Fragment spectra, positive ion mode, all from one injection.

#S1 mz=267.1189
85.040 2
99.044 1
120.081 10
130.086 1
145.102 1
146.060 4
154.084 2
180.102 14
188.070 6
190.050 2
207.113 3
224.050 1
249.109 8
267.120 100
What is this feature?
Mass differences fit H2O to 249.109. Low-mass fragments fit 99.044 C5H7O2+, 85.040 C3H5N2O+. Observed at 2.1 min.

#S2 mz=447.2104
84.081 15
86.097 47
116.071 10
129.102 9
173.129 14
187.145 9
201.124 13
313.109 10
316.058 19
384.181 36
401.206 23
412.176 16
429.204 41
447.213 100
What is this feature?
Mass differences fit CH2O2 to 401.206. Low-mass fragments fit 116.071 C5H10NO2+, 86.097 C5H12N+, 84.081 C5H10N+. Observed at 2.1 min.

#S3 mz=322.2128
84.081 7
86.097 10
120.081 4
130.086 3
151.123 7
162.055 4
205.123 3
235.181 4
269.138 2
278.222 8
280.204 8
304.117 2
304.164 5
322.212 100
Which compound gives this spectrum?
Tentative formulas, best first: C17H28N3O3+ (83% of fragment height). Top candidate: [M+H]+ of C17H27N3O3. Assuming C17H28N3O3+: assigned ions: 278.222 C16H28N3O+, 235.181 C14H23N2O+, 205.123 C13H17O2+, 162.055 C9H8NO2+, 151.123 C9H15N2+, 130.086 C6H12NO2+, 120.081 C8H10N+, 86.097 C5H12N+, 84.081 C5H10N+. Mass differences fit CO2 to 278.222. Observed at 2.1 min.

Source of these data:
Organism or sample type: Mus musculus
MS platform: Q Exactive
Sample: material: feces; extract: 50% methanol in water; method: LC-MS/MS positive mode, Q Exactive, C18
Study: Sex differences in HCC mouse fecal
Keywords: bile acids, cholestasis, sex differences, fecal
